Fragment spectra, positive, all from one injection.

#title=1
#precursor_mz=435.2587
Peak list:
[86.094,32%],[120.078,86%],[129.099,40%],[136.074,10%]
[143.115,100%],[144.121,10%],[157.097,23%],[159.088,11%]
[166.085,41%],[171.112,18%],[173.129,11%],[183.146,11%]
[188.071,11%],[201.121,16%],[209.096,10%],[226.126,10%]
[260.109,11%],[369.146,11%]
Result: Composition C22H35N4O5+; not identified further. A better scan would help confirm this. Observed at 236 s.

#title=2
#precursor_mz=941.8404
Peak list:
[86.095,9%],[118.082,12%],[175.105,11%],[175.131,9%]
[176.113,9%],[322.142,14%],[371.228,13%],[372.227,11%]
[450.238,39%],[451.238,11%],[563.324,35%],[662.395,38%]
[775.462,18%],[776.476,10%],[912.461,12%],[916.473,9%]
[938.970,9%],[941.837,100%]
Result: Ion formula probably C60H110NO6+. The selected precursor is its M+1 isotope peak. Observed at 309 s.

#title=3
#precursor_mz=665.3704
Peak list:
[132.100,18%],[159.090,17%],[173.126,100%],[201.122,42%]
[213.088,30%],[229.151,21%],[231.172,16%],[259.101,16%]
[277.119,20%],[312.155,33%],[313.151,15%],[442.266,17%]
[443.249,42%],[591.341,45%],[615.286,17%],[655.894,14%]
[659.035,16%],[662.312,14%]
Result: Fragments with one fitting formula: 159.090 C10H11N2+. Possible markers: 159.090 (tryptophan immonium). Observed at 271 s.

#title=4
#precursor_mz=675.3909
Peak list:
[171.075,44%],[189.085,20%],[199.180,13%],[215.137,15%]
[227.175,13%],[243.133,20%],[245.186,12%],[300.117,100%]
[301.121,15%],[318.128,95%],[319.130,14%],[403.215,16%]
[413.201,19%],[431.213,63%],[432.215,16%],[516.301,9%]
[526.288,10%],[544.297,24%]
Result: No annotation. Observed at 238 s.

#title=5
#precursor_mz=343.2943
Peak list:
[95.084,7%] "C7H11+",[109.098,9%],[183.170,13%],[240.231,100%] "C15H30NO+ loss of C4H9NO2"
[241.231,18%]
Result: Ion formula probably C19H39N2O3+. A better scan would help confirm this. Confidence 0.86. Observed at 324 s.

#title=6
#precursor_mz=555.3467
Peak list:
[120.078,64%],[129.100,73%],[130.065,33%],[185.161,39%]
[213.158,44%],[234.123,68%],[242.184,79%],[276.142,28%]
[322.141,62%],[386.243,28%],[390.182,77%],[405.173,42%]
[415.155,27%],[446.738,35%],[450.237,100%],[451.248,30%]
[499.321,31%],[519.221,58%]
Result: Fragments with one fitting formula: 130.065 C9H8N+. Possible markers: 130.065 (indole methylene). Observed at 307 s.

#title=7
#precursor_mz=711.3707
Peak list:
[120.078,27%],[136.073,24%],[159.079,15%] "C11H11O+",[215.136,15%]
[217.117,100%],[218.115,23%] "C13H16NO2+",[229.152,16%] "C11H21N2O3+",[233.165,45%]
[261.156,31%],[330.181,44%],[331.178,17%],[348.190,20%]
[364.188,30%] "C23H26NO3+",[372.186,15%],[412.177,14%] "C17H26N5O7+",[467.256,16%]
[477.239,31%],[711.372,31%] "C36H51N6O9+ (precursor)"
Result: C36H51N6O9+; most likely C36H50N6O9 as [M+H]+. No structure assigned. A better scan would help confirm this. Confidence 0.81. Observed at 246 s.

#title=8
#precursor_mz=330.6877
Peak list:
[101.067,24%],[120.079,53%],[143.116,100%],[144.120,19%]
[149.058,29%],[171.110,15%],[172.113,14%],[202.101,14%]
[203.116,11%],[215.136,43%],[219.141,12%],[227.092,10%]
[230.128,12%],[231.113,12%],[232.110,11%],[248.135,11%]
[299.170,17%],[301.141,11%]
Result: No annotation. Observed at 242 s.

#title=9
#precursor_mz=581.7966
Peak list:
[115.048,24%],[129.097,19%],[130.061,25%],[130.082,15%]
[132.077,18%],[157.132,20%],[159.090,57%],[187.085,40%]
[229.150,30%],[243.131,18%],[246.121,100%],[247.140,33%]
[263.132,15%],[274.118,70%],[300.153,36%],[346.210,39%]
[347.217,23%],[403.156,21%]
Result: Fragments with one fitting formula: 159.090 C10H11N2+, 115.048 C4H7N2O2+. Possible markers: 159.090 (tryptophan immonium). Observed at 247 s.

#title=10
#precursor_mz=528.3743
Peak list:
[86.094,16%],[110.071,9%] "C5H8N3+",[120.079,14%] "C8H10N+",[129.101,14%] "C6H13N2O+"
[136.072,10%],[157.131,80%],[159.088,18%],[173.128,9%] "C8H17N2O2+"
[185.127,100%] "C9H17N2O2+",[185.161,38%],[187.142,15%] "C9H19N2O2+",[197.127,10%] "C10H17N2O2+"
[213.157,15%] "C11H21N2O2+",[226.151,11%],[229.154,14%] "C11H21N2O3+",[245.185,33%] "C12H25N2O3+"
[284.125,9%] "C17H18NO3+",[284.197,21%]
Result: Ion formula probably C26H50N5O6+. A better scan would help confirm this. Confidence 0.78. Observed at 253 s.
Chance of each structure for C26H49N5O6 [M+H]+: CC(C)CC(N)C(=O)NC(C(=O)NC(C)C(=O)NC(CC(C)C)C(=O)NC(CC(C)C)C(=O)O)C(C)C 0.07; CCC(C)C(NC(=O)C(NC(=O)C(CC(C)C)NC(=O)C(N)CC(C)C)C(C)C)C(=O)NC(C)C(=O)O 0.03; CCC(C)C(N)C(=O)NC(C(=O)NC(C)C(=O)NC(CC(C)C)C(=O)NC(C(=O)O)C(C)CC)C(C)C (in silico) 0.03; not listed 0.87

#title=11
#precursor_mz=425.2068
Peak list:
[120.047,5%],[144.020,6%],[144.042,6%] "C9H6NO+",[164.104,10%]
[169.049,6%] "C8H9O4+",[170.022,11%],[176.083,6%],[188.032,25%] "C10H6NO3+"
[189.038,17%],[190.037,6%],[206.043,100%] "C10H8NO4+",[207.045,6%]
[279.077,6%] "C21H11O+ loss of C3H18N2O4",[303.115,5%],[307.051,7%],[351.130,23%] "C20H19N2O4+ loss of C4H10O"
[357.253,6%],[369.144,20%]
Result: Ion formula probably C24H29N2O5+. Confidence 0.76. Observed at 343 s.

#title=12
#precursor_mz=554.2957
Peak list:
[120.078,100%],[121.083,7%],[129.098,13%],[165.100,33%]
[166.083,11%],[183.148,9%] "C10H19N2O+",[185.163,7%] "C10H21N2O+",[196.141,6%]
[197.125,8%],[201.121,6%] "C9H17N2O3+",[214.156,7%] "C15H20N+",[215.135,13%]
[224.137,7%] "C11H18N3O2+",[229.152,65%] "C11H21N2O3+",[242.079,16%] "C14H12NO3+",[259.102,17%] "C9H15N4O5+"
[276.130,45%] "C14H18N3O3+",[279.162,7%]
Result: C29H40N5O6+; most likely C29H39N5O6 as [M+H]+. No structure assigned. A better scan would help confirm this. Confidence 0.93. Observed at 256 s.
Chance of each structure for C29H39N5O6 [M+H]+: CC(C)CC(NC(=O)C(CCC(N)=O)NC(=O)C(N)Cc1ccccc1)C(=O)NC(Cc1ccccc1)C(=O)O (in silico) 0.14; CCC(C)C(NC(=O)C(CCC(N)=O)NC(=O)C(N)Cc1ccccc1)C(=O)NC(Cc1ccccc1)C(=O)O (in silico) 0.05; not listed 0.81

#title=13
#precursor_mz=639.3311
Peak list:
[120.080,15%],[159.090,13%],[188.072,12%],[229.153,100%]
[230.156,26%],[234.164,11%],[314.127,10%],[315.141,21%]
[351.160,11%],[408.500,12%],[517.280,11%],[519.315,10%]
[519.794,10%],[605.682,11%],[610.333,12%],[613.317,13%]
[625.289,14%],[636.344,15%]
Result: Fragments with one fitting formula: 159.090 C10H11N2+, 120.080 C8H10N+. Observed at 285 s.

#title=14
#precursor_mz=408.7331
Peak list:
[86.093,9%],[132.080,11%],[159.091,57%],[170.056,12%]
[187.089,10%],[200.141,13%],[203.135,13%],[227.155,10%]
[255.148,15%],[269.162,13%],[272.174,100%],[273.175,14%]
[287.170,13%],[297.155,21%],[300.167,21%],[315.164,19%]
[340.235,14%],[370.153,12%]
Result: Fragments with one fitting formula: 132.080 C9H10N+. Observed at 250 s.

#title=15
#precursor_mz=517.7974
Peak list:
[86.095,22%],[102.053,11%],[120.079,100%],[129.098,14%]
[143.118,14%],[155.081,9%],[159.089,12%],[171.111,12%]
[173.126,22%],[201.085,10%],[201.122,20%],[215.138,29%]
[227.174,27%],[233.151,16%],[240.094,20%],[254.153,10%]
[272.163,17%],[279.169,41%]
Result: Fragments with one fitting formula: 120.079 C8H10N+, 86.095 C5H12N+. Possible markers: 120.079 (phenylalanine immonium), 86.095 (leucine or isoleucine immonium). Observed at 235 s.

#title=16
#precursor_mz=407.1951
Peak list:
[129.098,5%],[136.076,6%],[172.037,63%] "C10H6NO2+",[190.049,100%] "C10H8NO3+"
[191.051,6%],[192.055,5%],[333.120,23%] "C20H17N2O3+ loss of C4H10O",[334.124,8%]
[351.134,4%]
Result: Ion formula probably C24H27N2O4+. Confidence 0.57. Observed at 350 s.

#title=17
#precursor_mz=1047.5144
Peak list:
[226.123,6%],[229.152,8%] "C11H21N2O3+",[355.160,33%],[356.164,10%]
[463.197,5%],[583.310,38%],[584.310,17%] "C40H42NO3+",[672.302,8%]
[768.352,8%],[785.388,44%] "C46H57O11+",[786.379,16%] "C45H56NO11+",[786.471,6%]
[817.354,31%] "C49H53O11+",[818.354,14%],[927.700,5%],[927.936,6%]
[1045.486,7%],[1047.515,100%] "C60H75N2O14+ (precursor)"
Result: Ion formula probably C60H75N2O14+. This ion alone may not settle the call. Confidence 0.69. Observed at 263 s.

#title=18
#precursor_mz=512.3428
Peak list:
[86.095,16%] "C5H12N+",[120.078,20%],[127.084,54%],[132.100,16%]
[136.074,13%] "C8H10NO+",[143.117,22%] "C7H15N2O+",[155.081,100%] "C7H11N2O2+",[169.133,10%] "C9H17N2O+"
[171.111,22%] "C8H15N2O2+",[183.147,18%] "C10H19N2O+",[201.120,9%],[215.134,39%]
[240.170,18%],[250.154,10%] "C13H20N3O2+",[268.165,27%],[269.172,12%]
[328.217,11%] "C11H30N5O6+ loss of C14H16",[381.245,14%] "C19H33N4O4+ loss of C6H13NO2"
Result: C25H46N5O6+; most likely C25H45N5O6 as [M+H]+. No structure assigned. Confidence 0.72. Observed at 242 s.

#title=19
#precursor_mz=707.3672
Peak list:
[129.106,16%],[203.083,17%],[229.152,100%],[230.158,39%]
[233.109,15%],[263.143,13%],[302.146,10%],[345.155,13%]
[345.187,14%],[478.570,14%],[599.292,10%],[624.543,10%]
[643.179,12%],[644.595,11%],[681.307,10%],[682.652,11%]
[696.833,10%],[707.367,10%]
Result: No annotation. Observed at 290 s.

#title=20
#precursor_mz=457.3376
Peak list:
[86.095,68%] "C5H12N+",[102.052,13%],[120.076,24%] "C3H10N3O2+",[129.101,17%] "C6H13N2O+"
[132.099,36%],[173.126,26%] "C8H17N2O2+",[185.163,39%] "C10H21N2O+",[199.179,100%] "C11H23N2O+"
[200.184,28%],[201.119,19%],[202.085,19%] "C12H12NO2+",[211.143,15%] "C11H19N2O2+"
[225.174,23%],[227.173,80%] "C12H23N2O2+",[228.173,16%] "C16H22N+",[230.077,28%]
[238.153,14%] "C12H20N3O2+",[343.156,14%]
Result: Ion formula probably C23H45N4O5+. A better scan would help confirm this. Confidence 0.72. Observed at 240 s.

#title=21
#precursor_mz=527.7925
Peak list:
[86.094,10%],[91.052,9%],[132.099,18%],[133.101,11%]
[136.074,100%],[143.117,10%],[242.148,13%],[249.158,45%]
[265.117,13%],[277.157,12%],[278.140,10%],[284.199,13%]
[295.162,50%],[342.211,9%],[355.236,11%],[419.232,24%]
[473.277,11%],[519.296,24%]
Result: Fragments with one fitting formula: 143.117 C7H15N2O+, 133.101 C10H13+. Observed at 286 s.

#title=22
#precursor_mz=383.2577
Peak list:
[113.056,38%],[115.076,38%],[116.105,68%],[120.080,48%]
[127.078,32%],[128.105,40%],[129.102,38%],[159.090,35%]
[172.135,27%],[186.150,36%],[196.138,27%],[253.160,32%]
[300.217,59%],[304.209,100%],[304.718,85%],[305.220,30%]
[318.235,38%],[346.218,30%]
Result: Fragments with one fitting formula: 159.090 C10H11N2+, 129.102 C6H13N2O+, 120.080 C8H10N+. Possible markers: 159.090 (tryptophan immonium), 120.080 (phenylalanine immonium). Observed at 245 s.

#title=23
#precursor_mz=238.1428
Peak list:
[91.052,26%],[94.062,7%],[106.067,12%],[107.045,14%]
[107.069,21%] "C4H11O3+ loss of C9H9N",[108.079,11%] "C7H10N+ loss of C6H10O3",[109.061,15%],[119.084,34%] "C9H11+ loss of C4H9NO3"
[120.080,12%] "C8H10N+ loss of C5H10O3",[121.088,17%] "C8H11N+•",[136.111,36%] "C9H14N+ loss of C4H6O3",[137.114,17%]
[147.071,5%],[148.073,100%],[149.077,15%],[162.090,16%] "C10H12NO+ loss of C3H8O2"
[178.121,81%] "C11H16NO+ loss of C2H4O2",[238.139,9%] "C13H20NO3+ (precursor)"
Result: C13H20NO3+; most likely C13H19NO3 as [M+H]+. No structure assigned. Confidence 0.92. Observed at 307 s.

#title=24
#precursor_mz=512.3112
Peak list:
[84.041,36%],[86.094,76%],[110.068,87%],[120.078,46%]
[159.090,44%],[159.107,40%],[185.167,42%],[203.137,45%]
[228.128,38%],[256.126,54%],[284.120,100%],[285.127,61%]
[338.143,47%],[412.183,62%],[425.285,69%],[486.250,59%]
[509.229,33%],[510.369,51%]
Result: Fragments with one fitting formula: 159.090 C10H11N2+. Possible markers: 159.090 (tryptophan immonium). Observed at 260 s.

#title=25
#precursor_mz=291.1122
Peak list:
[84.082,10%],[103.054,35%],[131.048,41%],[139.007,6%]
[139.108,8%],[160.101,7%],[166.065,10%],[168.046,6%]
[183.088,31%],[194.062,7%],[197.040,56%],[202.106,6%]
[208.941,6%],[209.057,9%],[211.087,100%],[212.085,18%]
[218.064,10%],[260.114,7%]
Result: Ion formula probably C18H15N2O2+. Observed at 323 s.

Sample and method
Sample origin: Homo sapiens
MS platform: maXis
Method: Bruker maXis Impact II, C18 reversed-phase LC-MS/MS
Clinical group: cystic fibrosis
Extract: ethyl acetate and methanol
Material: sputum
Study: Longitudinal CF Sputum Samples
Accession: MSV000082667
